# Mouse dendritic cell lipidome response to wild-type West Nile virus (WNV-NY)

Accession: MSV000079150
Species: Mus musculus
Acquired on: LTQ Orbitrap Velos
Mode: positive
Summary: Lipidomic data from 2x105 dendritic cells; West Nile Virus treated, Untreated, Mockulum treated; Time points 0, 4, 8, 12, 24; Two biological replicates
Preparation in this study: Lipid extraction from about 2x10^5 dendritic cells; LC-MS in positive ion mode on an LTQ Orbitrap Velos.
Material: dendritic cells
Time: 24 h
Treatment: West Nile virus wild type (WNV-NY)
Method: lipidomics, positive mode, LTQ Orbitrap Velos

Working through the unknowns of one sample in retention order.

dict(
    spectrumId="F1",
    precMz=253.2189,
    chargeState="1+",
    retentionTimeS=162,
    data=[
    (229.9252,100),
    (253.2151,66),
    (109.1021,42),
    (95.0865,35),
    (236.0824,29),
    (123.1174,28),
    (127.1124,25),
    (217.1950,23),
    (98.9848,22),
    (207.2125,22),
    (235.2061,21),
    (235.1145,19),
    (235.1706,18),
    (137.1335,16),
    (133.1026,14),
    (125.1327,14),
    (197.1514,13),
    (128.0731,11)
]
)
Precursor loses CH2O2 to 207.2125. Low-mass fragments fit 137.1335 C10H17+, 127.1124 C8H15O+, 109.1021 C8H13+, 95.0865 C7H11+.

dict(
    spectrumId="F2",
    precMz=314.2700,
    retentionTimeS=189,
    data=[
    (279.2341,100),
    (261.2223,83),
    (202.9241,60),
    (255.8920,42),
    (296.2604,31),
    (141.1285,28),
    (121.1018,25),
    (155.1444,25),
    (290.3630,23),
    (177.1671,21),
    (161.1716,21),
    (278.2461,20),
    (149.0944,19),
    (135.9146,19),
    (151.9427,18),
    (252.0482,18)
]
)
Ion formula probably C18H36NO3+.

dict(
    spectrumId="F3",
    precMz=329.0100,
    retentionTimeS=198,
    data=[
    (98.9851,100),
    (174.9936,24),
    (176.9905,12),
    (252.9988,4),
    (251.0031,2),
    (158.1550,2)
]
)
Likely inorganic or metal-containing ion. A better scan would help confirm this.

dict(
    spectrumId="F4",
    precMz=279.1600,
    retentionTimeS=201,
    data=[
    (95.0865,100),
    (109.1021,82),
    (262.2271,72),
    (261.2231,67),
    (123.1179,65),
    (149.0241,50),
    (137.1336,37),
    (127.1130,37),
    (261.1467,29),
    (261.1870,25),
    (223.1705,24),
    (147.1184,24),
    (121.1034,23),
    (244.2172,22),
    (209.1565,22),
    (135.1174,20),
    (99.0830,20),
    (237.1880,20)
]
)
Low-mass fragments fit 147.1184 C11H15+, 137.1336 C10H17+, 135.1174 C10H15+, 127.1130 C8H15O+, 123.1179 C9H15+, 109.1021 C8H13+, 95.0865 C7H11+.

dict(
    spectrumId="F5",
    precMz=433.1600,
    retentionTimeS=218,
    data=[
    (433.1574,100,"C19H31O7P2+ precursor"),
    (377.0942,30,"C15H23O7P2+"),
    (98.9850,17,"H4O4P+"),
    (117.0109,13),
    (321.0309,9,"C11H15O7P2+"),
    (147.0213,4,"C5H8O3P+"),
    (210.9513,4),
    (208.9546,3),
    (347.0824,3,"C14H21O6P2+"),
    (165.0323,2,"C5H10O4P+"),
    (403.1473,1),
    (241.0645,1),
    (212.9480,1),
    (175.0168,1),
    (320.9272,1)
]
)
Ion formula probably C19H31O7P2+.
Structure candidates for C19H30O7P2 [M+H]+, most likely first: CC(C)(C)c1ccc(OP2(=O)OCC3(COP(=O)(O)C3)CO2)c(C(C)(C)C)c1 (in silico), p=0.13 | something else, p=0.87

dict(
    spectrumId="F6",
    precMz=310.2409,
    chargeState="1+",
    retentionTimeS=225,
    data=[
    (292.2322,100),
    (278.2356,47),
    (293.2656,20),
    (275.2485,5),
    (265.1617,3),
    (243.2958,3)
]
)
Ion formula C18H32NO3+; adduct and structure open. A better scan would help confirm this.

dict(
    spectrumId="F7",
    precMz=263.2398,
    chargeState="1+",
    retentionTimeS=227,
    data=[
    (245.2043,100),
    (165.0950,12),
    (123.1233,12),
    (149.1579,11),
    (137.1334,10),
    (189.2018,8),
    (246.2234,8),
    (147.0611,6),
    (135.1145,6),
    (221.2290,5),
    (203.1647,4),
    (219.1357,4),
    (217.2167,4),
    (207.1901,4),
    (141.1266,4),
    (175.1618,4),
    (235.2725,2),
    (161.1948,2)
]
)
Ion formula C18H31O+; adduct and structure open. A better scan would help confirm this. Some main peaks are unassigned, so the spectrum may be mixed.

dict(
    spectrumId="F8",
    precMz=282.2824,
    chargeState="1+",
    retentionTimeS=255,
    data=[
    (282.2813,100,"C18H36NO+ precursor"),
    (265.2545,31,"C18H33O+"),
    (247.2440,29,"C18H31+"),
    (97.1021,15,"C7H13+"),
    (114.0922,11,"C6H12NO+"),
    (128.1080,10,"C7H14NO+"),
    (111.1176,9,"C8H15+"),
    (135.1173,9,"C10H15+"),
    (149.1334,9,"C11H17+"),
    (95.0864,8,"C7H11+"),
    (163.1492,8),
    (100.0765,6,"C5H10NO+"),
    (139.1129,6,"C9H15O+"),
    (121.1024,5,"C9H13+"),
    (142.1239,5,"C8H16NO+"),
    (156.1393,5,"C9H18NO+"),
    (109.1018,5,"C8H13+"),
    (125.0970,5,"C8H13O+")
]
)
Tentatively the lipid FA 18:1 amide (C18H35NO, [M+H]+).

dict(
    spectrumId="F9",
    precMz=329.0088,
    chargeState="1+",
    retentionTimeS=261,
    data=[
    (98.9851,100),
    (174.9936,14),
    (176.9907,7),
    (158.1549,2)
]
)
Ion formula probably C9H19Cl3O4P+. The selected precursor is its M+2 isotope peak.

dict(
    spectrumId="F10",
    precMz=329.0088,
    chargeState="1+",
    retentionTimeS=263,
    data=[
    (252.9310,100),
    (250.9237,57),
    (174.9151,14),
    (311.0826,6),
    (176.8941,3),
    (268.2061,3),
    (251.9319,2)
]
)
Likely inorganic or metal-containing ion.

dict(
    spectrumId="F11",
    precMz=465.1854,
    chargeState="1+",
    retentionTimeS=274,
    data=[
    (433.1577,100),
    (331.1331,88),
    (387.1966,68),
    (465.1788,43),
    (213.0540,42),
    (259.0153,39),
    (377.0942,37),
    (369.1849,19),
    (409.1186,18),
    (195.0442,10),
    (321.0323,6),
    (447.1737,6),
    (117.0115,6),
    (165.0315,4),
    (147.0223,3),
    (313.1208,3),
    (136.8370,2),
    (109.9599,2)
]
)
Ion formula probably C20H35O8P2+.

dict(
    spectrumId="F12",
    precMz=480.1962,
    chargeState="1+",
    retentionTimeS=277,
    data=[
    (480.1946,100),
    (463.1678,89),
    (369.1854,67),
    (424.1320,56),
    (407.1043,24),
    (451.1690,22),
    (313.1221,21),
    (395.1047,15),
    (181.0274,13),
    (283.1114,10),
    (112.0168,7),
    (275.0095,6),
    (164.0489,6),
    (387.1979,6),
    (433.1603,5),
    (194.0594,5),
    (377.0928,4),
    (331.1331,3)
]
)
Precursor loses C4H8 to 424.1320.

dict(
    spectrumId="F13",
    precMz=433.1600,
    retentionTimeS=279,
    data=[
    (433.1576,100,"C19H31O7P2+ precursor"),
    (98.9851,37,"H4O4P+"),
    (377.0944,30,"C15H23O7P2+"),
    (117.0109,13),
    (210.9517,11),
    (321.0316,9,"C11H15O7P2+"),
    (208.9549,6),
    (147.0220,5,"C5H8O3P+"),
    (347.0834,3,"C14H21O6P2+"),
    (165.0333,2,"C5H10O4P+"),
    (322.9181,2),
    (244.9990,1),
    (134.0397,1),
    (241.0652,1),
    (192.9198,1),
    (168.1007,1),
    (126.1027,1),
    (414.1251,1)
]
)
Ion formula probably C19H31O7P2+.
Structure candidates for C19H30O7P2 [M+H]+, most likely first: CC(C)(C)c1ccc(OP2(=O)OCC3(COP(=O)(O)C3)CO2)c(C(C)(C)C)c1 (in silico), p=0.13 | something else, p=0.87

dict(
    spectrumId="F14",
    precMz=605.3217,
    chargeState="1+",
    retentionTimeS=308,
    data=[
    (279.1167,100,"C15H20O3P+"),
    (271.2077,86,"C19H27O+"),
    (335.1797,78,"C19H28O3P+"),
    (605.3196,71,"C33H51O6P2+ precursor"),
    (215.1445,33,"C15H19O+"),
    (223.0534,24,"C11H12O3P+"),
    (213.1654,17,"C16H21+"),
    (243.1763,16,"C17H23O+"),
    (159.0818,16,"C11H11O+"),
    (297.1274,14),
    (193.0426,11),
    (142.9395,10),
    (485.1494,10),
    (241.0641,10),
    (493.1962,8,"C25H35O6P2+"),
    (343.0899,5,"C15H21O5P2+"),
    (281.1299,5),
    (361.0985,4,"C15H23O6P2+")
]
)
[M+H]+ of C33H50O6P2; probably Bis (2,4-di-tert-butylphenyl) pentaerythritol diphosphite, CC(C)(C)c1ccc(OP2OCC3(CO2)COP(Oc2ccc(C(C)(C)C)cc2C(C)(C)C)OC3)c(C(C)(C)C)c1 or a near isomer. Likely class: Benzene and substituted derivatives.
Structure candidates for C33H50O6P2 [M+H]+, most likely first: Bis (2,4-di-tert-butylphenyl) pentaerythritol diphosphite, CC(C)(C)c1ccc(OP2OCC3(CO2)COP(Oc2ccc(C(C)(C)C)cc2C(C)(C)C)OC3)c(C(C)(C)C)c1, p=0.38 | something else, p=0.62

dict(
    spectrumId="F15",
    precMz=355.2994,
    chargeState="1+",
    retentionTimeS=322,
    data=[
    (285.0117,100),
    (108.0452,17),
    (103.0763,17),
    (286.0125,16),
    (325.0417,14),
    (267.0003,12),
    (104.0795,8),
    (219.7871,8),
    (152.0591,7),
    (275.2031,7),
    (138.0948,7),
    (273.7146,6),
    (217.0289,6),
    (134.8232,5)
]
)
Likely siloxane background ion.

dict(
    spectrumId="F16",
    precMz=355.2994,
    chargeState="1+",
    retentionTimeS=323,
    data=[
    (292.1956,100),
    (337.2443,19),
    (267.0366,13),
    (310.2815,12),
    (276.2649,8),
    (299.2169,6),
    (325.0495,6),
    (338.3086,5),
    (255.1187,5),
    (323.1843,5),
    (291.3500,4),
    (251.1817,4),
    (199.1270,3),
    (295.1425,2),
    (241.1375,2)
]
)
Likely siloxane background ion. A better scan would help confirm this.

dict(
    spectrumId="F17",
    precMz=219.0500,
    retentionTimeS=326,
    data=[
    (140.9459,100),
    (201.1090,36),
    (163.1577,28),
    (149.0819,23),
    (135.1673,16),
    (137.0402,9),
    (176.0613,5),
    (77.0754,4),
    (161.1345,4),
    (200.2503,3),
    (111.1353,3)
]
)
Ion formula probably C12H11O2S+. A better scan would help confirm this. Some main peaks are unassigned, so the spectrum may be mixed.

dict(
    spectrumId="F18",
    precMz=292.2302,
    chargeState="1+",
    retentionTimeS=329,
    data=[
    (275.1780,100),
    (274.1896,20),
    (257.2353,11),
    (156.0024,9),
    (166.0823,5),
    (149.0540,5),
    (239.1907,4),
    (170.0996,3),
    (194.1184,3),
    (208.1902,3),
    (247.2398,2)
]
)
Ion formula C18H30NO2+; adduct and structure open. A better scan would help confirm this. Some main peaks are unassigned, so the spectrum may be mixed.

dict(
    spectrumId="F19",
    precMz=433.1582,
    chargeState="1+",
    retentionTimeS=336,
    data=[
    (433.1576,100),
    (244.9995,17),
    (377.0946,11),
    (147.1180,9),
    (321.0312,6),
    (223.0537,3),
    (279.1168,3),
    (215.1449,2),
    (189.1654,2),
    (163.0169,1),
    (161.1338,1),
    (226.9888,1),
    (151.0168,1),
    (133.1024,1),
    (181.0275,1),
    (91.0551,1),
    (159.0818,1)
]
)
Tentative formulas, best first: C19H31O7P2+ (100% of fragment height). Precursor loses C4H8 to 377.0946. Low-mass fragments fit 161.1338 C12H17+, 147.1180 C11H15+.

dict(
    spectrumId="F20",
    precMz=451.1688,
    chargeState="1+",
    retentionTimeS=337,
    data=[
    (244.9995,100,"C5H11O7P2+"),
    (199.0383,80),
    (181.0276,15,"C5H10O5P+"),
    (395.1051,14,"C15H25O8P2+"),
    (451.1684,11,"C19H33O8P2+ precursor"),
    (147.0219,7,"C5H8O3P+"),
    (377.0948,5,"C15H23O7P2+"),
    (117.0110,5),
    (433.1575,4),
    (151.0167,4),
    (165.0326,3),
    (98.9851,3),
    (215.0850,3),
    (331.1333,3),
    (387.1967,2)
]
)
Ion formula probably C19H33O8P2+.

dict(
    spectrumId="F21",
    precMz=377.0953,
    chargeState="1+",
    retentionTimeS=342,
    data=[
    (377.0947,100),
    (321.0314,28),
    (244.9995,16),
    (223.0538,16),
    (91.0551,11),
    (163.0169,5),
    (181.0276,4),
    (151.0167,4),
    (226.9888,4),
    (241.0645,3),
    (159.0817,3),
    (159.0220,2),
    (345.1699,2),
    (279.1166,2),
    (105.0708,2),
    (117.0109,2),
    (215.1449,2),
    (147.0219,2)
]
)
Precursor loses C4H8 to 321.0314. Low-mass fragments fit 105.0708 C8H9+, 91.0551 C7H7+.

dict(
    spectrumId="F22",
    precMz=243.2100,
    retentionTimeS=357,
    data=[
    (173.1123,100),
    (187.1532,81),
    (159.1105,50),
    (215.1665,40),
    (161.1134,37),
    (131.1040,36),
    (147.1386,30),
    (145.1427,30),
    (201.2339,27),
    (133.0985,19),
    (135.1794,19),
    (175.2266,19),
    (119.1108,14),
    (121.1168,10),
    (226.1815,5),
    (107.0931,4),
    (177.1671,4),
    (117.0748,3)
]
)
Low-mass fragments fit 133.0985 C5H13N2O2+.

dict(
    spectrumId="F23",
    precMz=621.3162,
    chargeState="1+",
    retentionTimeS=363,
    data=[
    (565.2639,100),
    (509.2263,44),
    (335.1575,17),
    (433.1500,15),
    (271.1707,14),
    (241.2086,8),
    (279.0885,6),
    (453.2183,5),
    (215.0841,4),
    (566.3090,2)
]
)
Ion formula C33H51O7P2+; adduct and structure open. A better scan would help confirm this.

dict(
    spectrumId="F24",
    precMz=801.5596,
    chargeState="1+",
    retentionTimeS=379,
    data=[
    (219.1762,100,"C15H23O+"),
    (369.2102,17),
    (783.3532,17),
    (331.1207,11),
    (387.2056,9,"C20H27N4O4+"),
    (375.1228,9),
    (271.0905,9),
    (341.2532,9),
    (116.8533,8),
    (764.9219,8),
    (430.8298,8),
    (237.2130,8),
    (591.0994,7),
    (451.9517,7),
    (380.8667,7),
    (125.9788,7),
    (454.3563,7,"C26H48NO5+"),
    (465.2652,7)
]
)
[M+NH4]+ of C48H69N3O6; best candidate, uncertain: Irganox 3114, CC(C)(C)c1cc(Cn2c(=O)n(Cc3cc(C(C)(C)C)c(O)c(C(C)(C)C)c3)c(=O)n(Cc3cc(C(C)(C)C)c(O)c(C(C)(C)C)c3)c2=O)cc(C(C)(C)C)c1O. Likely class: Benzene and substituted derivatives.
Structure candidates for C48H69N3O6 [M+NH4]+, most likely first: Irganox 3114, CC(C)(C)c1cc(Cn2c(=O)n(Cc3cc(C(C)(C)C)c(O)c(C(C)(C)C)c3)c(=O)n(Cc3cc(C(C)(C)C)c(O)c(C(C)(C)C)c3)c2=O)cc(C(C)(C)C)c1O, p=0.52 | CC(C)Cc1cc(Cn2c(=O)n(Cc3cc(CC(C)C)c(O)c(C(C)(C)C)c3)c(=O)n(Cc3cc(CC(C)C)c(O)c(C(C)(C)C)c3)c2=O)cc(C(C)(C)C)c1O, p=0.04 | something else, p=0.44

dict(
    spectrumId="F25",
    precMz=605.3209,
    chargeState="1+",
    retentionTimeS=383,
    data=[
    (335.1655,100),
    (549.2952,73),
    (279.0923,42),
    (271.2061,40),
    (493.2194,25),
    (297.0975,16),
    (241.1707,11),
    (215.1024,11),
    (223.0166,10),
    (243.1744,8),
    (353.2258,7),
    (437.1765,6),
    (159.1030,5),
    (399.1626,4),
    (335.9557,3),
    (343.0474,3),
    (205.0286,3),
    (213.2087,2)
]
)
Ion formula C33H51O6P2+; adduct and structure open. A better scan would help confirm this.
